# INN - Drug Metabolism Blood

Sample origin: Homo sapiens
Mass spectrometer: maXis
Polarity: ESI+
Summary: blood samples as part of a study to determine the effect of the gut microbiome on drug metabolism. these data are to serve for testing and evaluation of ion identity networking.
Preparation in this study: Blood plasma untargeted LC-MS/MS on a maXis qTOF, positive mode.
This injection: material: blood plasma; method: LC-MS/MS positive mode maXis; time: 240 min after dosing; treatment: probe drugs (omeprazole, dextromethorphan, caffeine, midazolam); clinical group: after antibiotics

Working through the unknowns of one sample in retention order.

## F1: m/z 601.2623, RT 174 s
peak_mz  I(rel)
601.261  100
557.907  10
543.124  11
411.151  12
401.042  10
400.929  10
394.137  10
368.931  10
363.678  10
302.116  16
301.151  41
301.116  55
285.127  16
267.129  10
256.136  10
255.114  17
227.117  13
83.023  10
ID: Best ion formula, uncertain: C33H37N4O7+. A better scan would help confirm this.
Fragment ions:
- m/z 601.261 precursor
- m/z 411.151 C22H23N2O6+
- m/z 394.137 C21H20N3O5+
- m/z 301.151 C12H21N4O5+
- m/z 285.127 C21H17O+
- m/z 267.129 C8H19N4O6+
- m/z 256.136 C16H18NO2+
- m/z 227.117 C14H15N2O+
- m/z 83.023 C3H3N2O+

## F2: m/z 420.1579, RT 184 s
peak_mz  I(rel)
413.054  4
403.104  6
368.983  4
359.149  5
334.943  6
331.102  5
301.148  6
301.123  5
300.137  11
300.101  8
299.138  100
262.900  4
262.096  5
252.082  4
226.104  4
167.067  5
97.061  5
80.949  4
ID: Likely formula C20H25N3O5S ([M+H]+, ion C20H26N3O5S+). A better scan would help confirm this.
Fragment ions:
- m/z 331.102 C18H19O4S+ (loss of C2H7N3O)
- m/z 299.138 C17H19N2O3+
- m/z 167.067 C4H11N2O5+

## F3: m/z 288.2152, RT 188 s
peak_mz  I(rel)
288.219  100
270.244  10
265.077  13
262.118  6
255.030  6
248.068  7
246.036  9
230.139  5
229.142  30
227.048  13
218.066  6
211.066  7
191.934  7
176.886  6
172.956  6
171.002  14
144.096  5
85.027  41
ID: The ion is C15H30NO4+. A better scan would help confirm this.

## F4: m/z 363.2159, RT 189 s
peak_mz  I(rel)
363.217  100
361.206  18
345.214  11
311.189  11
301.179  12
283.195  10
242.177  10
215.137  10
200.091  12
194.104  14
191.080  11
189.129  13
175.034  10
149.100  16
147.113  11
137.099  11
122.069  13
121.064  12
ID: The ion is C21H31O5+. A better scan would help confirm this.

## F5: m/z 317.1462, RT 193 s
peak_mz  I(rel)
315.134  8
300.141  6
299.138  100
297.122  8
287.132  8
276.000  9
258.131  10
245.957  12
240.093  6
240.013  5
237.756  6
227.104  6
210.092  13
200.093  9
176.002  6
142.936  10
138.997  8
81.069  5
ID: Best ion formula, uncertain: C17H21N2O4+. A better scan would help confirm this.
Fragment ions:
- m/z 299.138 C17H19N2O3+ (loss of H2O)
- m/z 210.092 C14H12NO+
- m/z 200.093 C9H14NO4+
- m/z 81.069 C6H9+

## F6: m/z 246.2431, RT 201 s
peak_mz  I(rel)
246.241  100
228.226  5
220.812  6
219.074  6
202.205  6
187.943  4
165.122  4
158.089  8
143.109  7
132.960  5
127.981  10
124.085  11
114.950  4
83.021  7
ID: Best ion formula, uncertain: C14H32NO2+. A better scan would help confirm this.

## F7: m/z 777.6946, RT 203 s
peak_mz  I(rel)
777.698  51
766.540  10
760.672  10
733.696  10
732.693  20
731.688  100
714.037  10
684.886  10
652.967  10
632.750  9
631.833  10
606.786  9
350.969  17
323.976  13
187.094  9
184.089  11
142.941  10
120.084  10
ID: The ion is C47H94NaO6+. A better scan would help confirm this.

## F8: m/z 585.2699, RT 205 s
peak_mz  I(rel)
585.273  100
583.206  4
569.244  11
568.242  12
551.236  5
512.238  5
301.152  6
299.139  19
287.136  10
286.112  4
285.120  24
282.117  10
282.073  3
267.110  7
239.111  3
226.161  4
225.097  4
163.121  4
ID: Best ion formula, uncertain: C33H37N4O6+. A better scan would help confirm this.
Fragment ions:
- m/z 585.273 precursor
- m/z 569.244 C32H33N4O6+ (loss of CH4)
- m/z 568.242 C33H34N3O6+ (loss of NH3)
- m/z 512.238 C32H34NO5+ (loss of CH3N3O)
- m/z 299.139 C17H19N2O3+
- m/z 285.120 C11H17N4O5+
- m/z 226.161 C16H20N+
- m/z 225.097 C9H13N4O3+
Possible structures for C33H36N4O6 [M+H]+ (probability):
- C=CC1=C(C)C(=O)NC1=Cc1[nH]c(Cc2[nH]c(C=C3NC(=O)C(C)=C3C=C)c(C)c2CCC(=O)O)c(CCC(=O)O)c1C, p=10%
- C=Cc1c(Cc2[nH]c(C=C3NC(=O)C(C)=C3CCC(=O)O)c(C)c2C=C)[nH]c(C=C2NC(=O)C(C)=C2CCC(=O)O)c1C, p=3%
- none of these, p=87%

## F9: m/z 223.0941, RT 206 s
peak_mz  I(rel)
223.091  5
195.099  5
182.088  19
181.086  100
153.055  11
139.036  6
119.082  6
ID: The ion is C12H15O4+.
Fragment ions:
- m/z 195.099 C11H15O3+ (loss of CO)
- m/z 181.086 C10H13O3+ (loss of C2H2O)
- m/z 153.055 C8H9O3+ (loss of C4H6O)
Possible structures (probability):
- CMPF, CCCc1oc(CCC(=O)O)c(C(=O)O)c1C as [M+H-H2O]+, p=30%
- CC(=O)OC1=C(C)C(=O)C=C(C(C)C)C1=O as [M+H]+, p=10%
- none of these, p=60%

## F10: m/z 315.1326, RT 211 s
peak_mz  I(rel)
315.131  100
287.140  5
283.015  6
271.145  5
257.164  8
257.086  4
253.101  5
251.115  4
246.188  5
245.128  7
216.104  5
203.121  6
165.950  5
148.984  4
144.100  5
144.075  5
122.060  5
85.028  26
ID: Best ion formula, uncertain: C17H19N2O4+. A better scan would help confirm this.
Fragment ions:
- m/z 315.131 precursor
- m/z 287.140 C16H19N2O3+ (loss of CO)
- m/z 271.145 C16H19N2O2+ (loss of CO2)
- m/z 245.128 C14H17N2O2+ (loss of C3H2O2)
- m/z 216.104 C13H14NO2+ (loss of C4H5NO2)
- m/z 144.100 C7H14NO2+
- m/z 122.060 C7H8NO+
- m/z 85.028 C4H5O2+

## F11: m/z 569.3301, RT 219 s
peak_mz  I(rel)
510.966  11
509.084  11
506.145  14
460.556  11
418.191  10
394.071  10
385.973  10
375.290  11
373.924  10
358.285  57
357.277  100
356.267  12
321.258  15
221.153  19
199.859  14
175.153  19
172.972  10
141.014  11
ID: Tentatively CC(CCC(=O)O)C1CCC2C3C(O)CC4CC(OC5OC(C(=O)O)C(O)C(O)C5O)CCC4(C)C3CCC12C or a related isomer (C30H48O10, [M+H]+). Likely class: Steroids and steroid derivatives.
Fragment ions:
- m/z 375.290 C24H39O3+
- m/z 357.277 C24H37O2+
- m/z 221.153 C14H21O2+
Possible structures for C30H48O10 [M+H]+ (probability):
- CC(CCC(=O)O)C1CCC2C3C(O)CC4CC(OC5OC(C(=O)O)C(O)C(O)C5O)CCC4(C)C3CCC12C, p=5%
- hyodeoxycholate 6-O-(beta-glucuronate), CC(CCC(=O)O)C1CCC2C3CC(OC4OC(C(=O)O)C(O)C(O)C4O)C4CC(O)CCC4(C)C3CCC12C, p=5%
- none of these, p=90%

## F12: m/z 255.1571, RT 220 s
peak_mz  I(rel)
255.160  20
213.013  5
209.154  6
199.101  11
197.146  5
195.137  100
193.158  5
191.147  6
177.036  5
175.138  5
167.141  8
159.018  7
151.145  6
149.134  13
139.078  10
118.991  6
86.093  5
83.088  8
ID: Best ion formula, uncertain: C12H24NaO4+.
Fragment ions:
- m/z 193.158 C11H22NaO+ (loss of CH2O3)
- m/z 149.134 C11H17+

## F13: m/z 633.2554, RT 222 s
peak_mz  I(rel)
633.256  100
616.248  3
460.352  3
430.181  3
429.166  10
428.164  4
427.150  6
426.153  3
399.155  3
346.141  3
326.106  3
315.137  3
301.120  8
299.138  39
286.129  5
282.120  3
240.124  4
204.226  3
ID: Best ion formula, uncertain: C33H37N4O9+. The call may need more than this one scan.
Fragment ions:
- m/z 633.256 precursor
- m/z 286.129 C13H20NO6+
- m/z 282.120 C10H20NO8+
- m/z 240.124 C12H18NO4+

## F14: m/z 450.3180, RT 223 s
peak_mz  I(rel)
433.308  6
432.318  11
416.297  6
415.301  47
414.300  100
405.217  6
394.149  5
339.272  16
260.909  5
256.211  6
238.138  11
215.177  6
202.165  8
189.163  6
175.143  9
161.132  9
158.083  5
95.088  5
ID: Likely formula C26H43NO5 ([M+H]+, ion C26H44NO5+). Likely class: Steroids and steroid derivatives.
Fragment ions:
- m/z 414.300 C26H40NO3+ (loss of 2 H2O)
- m/z 339.272 C24H35O+
- m/z 215.177 C16H23+
- m/z 189.163 C14H21+
- m/z 161.132 C12H17+
Possible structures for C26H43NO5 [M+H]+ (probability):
- glycodeoxycholic acid, CC(CCC(=O)NCC(=O)O)C1CCC2C3CCC4CC(O)CCC4(C)C3CC(O)C12C, p=30%
- Glycohyodeoxycholic acid, CC(CCC(=O)NCC(=O)O)C1CCC2C3CC(O)C4CC(O)CCC4(C)C3CCC12C, p=4%
- none of these, p=66%

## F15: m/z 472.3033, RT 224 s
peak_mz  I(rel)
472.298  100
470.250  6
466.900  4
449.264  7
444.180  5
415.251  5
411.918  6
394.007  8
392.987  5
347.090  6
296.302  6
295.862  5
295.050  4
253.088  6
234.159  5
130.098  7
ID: The ion is C26H43NNaO5+. Another ion of the same compound would help confirm this.

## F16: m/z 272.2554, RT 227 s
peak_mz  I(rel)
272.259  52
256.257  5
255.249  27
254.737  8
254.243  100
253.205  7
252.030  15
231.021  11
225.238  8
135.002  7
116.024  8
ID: The ion is C16H34NO2+. A better scan would help confirm this.

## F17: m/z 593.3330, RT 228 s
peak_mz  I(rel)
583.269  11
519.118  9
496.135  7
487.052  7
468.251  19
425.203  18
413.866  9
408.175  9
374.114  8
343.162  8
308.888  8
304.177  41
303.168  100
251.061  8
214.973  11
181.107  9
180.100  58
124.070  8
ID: Likely formula C33H44N4O6 ([M+H]+, ion C33H45N4O6+). Likely class: Tetrapyrroles and derivatives.
Fragment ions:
- m/z 425.203 C24H29N2O5+
Possible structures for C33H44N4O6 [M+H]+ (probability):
- Urobilinogen, CCC1=C(C)C(Cc2[nH]c(Cc3[nH]c(CC4NC(=O)C(C)=C4CC)c(C)c3CCC(=O)O)c(CCC(=O)O)c2C)NC1=O, p=47%
- CCC1=C(C)C(Cc2[nH]c(Cc3[nH]c(CC4NC(=O)C(CC)=C4C)c(C)c3CCC(=O)O)c(CCC(=O)O)c2C)NC1=O, p=5%
- none of these, p=48%

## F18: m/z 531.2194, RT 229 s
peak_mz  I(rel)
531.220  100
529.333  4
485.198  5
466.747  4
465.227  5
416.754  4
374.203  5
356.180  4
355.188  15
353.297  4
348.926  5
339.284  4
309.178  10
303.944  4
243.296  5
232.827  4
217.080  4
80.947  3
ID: The ion is C26H36NaO10+. A better scan would help confirm this.

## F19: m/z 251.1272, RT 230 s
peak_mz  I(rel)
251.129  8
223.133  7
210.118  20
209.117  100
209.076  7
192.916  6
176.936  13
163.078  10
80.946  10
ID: Likely formula C14H18O4 ([M+H]+, ion C14H19O4+). A better scan would help confirm this.
Fragment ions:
- m/z 251.129 precursor
- m/z 223.133 C13H19O3+ (loss of CO)
- m/z 209.117 C12H17O3+ (loss of C2H2O)

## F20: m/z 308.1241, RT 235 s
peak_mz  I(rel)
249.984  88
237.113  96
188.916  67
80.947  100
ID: The ion is C17H19NNaO3+. Another ion of the same compound would help confirm this.

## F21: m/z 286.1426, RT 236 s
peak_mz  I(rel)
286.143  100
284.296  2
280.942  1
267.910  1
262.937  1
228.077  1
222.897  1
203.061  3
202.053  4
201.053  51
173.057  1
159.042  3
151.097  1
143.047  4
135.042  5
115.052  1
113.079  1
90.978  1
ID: The ion is C17H20NO3+. Likely class: Benzodioxoles. A better scan would help confirm this.
Fragment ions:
- m/z 286.143 precursor
- m/z 201.053 C12H9O3+ (loss of C5H11N)
- m/z 159.042 C10H7O2+
- m/z 135.042 C8H7O2+

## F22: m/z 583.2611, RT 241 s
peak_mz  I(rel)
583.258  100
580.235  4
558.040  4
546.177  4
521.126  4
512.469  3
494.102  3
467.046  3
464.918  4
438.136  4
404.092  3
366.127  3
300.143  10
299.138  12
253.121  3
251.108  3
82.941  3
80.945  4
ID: Best ion formula, uncertain: C33H35N4O6+. A better scan would help confirm this.

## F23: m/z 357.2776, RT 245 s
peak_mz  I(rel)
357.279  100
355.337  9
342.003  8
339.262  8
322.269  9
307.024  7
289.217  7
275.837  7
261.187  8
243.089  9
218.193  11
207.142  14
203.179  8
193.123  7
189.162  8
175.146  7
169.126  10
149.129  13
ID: The ion is C24H37O2+. A better scan would help confirm this.

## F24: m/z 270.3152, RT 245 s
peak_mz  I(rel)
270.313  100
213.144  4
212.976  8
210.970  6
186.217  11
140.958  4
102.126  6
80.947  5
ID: Best ion formula, uncertain: C18H40N+. A better scan would help confirm this.

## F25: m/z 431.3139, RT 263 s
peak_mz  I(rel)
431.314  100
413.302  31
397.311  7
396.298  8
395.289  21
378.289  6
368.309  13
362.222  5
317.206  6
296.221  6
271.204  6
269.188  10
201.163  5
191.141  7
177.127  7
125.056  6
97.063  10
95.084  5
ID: Best ion formula, uncertain: C27H43O4+.
